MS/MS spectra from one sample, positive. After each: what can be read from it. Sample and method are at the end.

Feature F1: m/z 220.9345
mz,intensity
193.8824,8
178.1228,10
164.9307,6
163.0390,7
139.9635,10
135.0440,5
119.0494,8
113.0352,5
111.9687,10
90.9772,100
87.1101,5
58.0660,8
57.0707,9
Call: Likely inorganic or metal-containing ion. tR 5.2 min.

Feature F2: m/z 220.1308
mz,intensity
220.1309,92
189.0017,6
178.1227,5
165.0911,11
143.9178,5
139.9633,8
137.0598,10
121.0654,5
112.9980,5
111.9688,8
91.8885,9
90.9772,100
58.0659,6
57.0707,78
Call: Likely inorganic or metal-containing ion. This scan alone may not settle the call. tR 5.3 min.

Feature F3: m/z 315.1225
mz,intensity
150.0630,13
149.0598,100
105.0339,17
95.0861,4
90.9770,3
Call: Likely Diethylene glycol dibenzoate, O=C(OCCOCCOC(=O)c1ccccc1)c1ccccc1 (C18H18O5, [M+H]+). tR 5.0 min.
Fragment ions: m/z 105.0339 C7H5O+ benzoyl; m/z 149.0598 C9H9O2+ (piece *CCOC(=O)c1ccccc1)
Candidates for C18H18O5 [M+H]+, with the chance of each: 83% Diethylene glycol dibenzoate, O=C(OCCOCCOC(=O)c1ccccc1)c1ccccc1; 17% not listed

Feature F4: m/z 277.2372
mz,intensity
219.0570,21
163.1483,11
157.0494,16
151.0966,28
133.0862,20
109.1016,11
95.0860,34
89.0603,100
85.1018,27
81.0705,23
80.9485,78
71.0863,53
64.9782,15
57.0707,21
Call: Tentatively 2-[2-(2-nonoxyethoxy)ethoxy]ethanol, CCCCCCCCCOCCOCCOCCO (C15H32O4, [M+H]+). Class: Organooxygen compounds. tR 5.1 min.
Fragment ions: m/z 57.0707 C4H9+; m/z 71.0863 C5H11+; m/z 81.0705 C6H9+ (C9H24O4 lost); m/z 85.1018 C6H13+ (C9H20O4 lost); m/z 95.0860 C7H11+ (C8H22O4 lost); m/z 109.1016 C8H13+ (C7H20O4 lost); m/z 151.0966 C6H15O4+ (C9H18 lost); m/z 163.1483 C12H19+ (C3H14O4 lost)
Candidates for C15H32O4 [M+H]+, with the chance of each: 66% 2-[2-(2-nonoxyethoxy)ethoxy]ethanol, CCCCCCCCCOCCOCCOCCO; 34% not listed

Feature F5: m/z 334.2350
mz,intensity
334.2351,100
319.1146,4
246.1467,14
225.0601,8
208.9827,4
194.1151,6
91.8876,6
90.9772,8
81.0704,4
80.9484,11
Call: Best ion formula, uncertain: C18H33NNaO3+. Another ion of the same compound would help confirm this. tR 5.1 min.

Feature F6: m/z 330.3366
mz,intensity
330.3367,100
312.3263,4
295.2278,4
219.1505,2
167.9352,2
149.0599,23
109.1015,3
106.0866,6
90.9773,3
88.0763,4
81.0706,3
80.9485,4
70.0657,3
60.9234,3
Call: The ion is C20H44NO2+. tR 5.2 min.

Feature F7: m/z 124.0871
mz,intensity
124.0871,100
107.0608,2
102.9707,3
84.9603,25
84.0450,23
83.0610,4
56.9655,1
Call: Best ion formula, uncertain: C6H10N3+. This scan alone may not settle the call. tR 5.1 min.

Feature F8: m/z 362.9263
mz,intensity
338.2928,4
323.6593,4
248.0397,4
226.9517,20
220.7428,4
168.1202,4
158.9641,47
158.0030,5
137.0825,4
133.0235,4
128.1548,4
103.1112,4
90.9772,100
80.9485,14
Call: Probably not a sample metabolite as such: salt cluster ion, C5H5O10Na6+. tR 5.3 min.

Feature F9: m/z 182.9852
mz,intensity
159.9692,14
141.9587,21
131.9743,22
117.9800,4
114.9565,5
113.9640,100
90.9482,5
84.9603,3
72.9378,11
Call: Likely inorganic or metal-containing ion. tR 5.0 min.

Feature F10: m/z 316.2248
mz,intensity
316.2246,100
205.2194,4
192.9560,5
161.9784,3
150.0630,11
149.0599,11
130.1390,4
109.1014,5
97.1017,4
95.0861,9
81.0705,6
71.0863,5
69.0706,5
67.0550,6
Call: The ion is C18H31NNaO2+. Another ion of the same compound would help confirm this. tR 5.1 min.
Fragment ions: m/z 67.0550 C5H7+; m/z 69.0706 C5H9+; m/z 71.0863 C5H11+; m/z 81.0705 C6H9+; m/z 95.0861 C7H11+; m/z 97.1017 C7H13+; m/z 109.1014 C8H13+; m/z 149.0599 C9H9O2+ (C9H22NNa lost); m/z 316.2246 C18H31NNaO2+ precursor

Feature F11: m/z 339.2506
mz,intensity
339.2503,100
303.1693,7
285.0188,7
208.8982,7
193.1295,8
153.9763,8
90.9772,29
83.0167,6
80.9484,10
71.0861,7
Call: The ion is C18H36NaO4+. This scan alone may not settle the call. tR 5.1 min.

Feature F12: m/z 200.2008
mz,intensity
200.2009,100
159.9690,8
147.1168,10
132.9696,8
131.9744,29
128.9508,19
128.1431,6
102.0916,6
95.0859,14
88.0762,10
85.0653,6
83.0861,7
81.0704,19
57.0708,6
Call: The ion is C12H26NO+. This scan alone may not settle the call. tR 5.1 min.

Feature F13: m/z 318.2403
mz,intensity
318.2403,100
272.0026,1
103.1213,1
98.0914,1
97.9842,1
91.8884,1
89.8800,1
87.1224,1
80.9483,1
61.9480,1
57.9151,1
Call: The ion is C18H33NNaO2+. Another ion of the same compound would help confirm this. tR 5.3 min.

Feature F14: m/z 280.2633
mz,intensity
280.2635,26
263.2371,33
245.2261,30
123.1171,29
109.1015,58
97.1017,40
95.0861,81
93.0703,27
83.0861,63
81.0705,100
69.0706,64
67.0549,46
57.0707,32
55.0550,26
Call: A weak lead: FA 18:2 amide, C18H33NO, [M+H]+. tR 5.1 min.
Fragment ions: m/z 55.0550 C4H7+; m/z 57.0707 C4H9+; m/z 67.0549 C5H7+; m/z 69.0706 C5H9+; m/z 81.0705 C6H9+ (C12H25NO lost); m/z 83.0861 C6H11+ (C12H23NO lost); m/z 93.0703 C7H9+ (C11H25NO lost); m/z 95.0861 C7H11+ (C11H23NO lost); m/z 97.1017 C7H13+ (C11H21NO lost); m/z 109.1015 C8H13+ (C10H21NO lost); m/z 123.1171 C9H15+ (C9H19NO lost); m/z 245.2261 C18H29+ (H2O + NH3 lost); m/z 263.2371 C18H31O+ (NH3 lost); m/z 280.2635 C18H34NO+ precursor

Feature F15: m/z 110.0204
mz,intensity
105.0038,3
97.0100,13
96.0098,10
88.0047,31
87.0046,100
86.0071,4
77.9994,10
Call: Probably not a sample metabolite as such: magnesium adduct ion, MgC2H4N3O+. tR 5.1 min.

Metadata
Mass spectrometer: Q Exactive
Study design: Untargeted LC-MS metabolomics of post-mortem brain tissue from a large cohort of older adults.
Run type: blank
Dataset: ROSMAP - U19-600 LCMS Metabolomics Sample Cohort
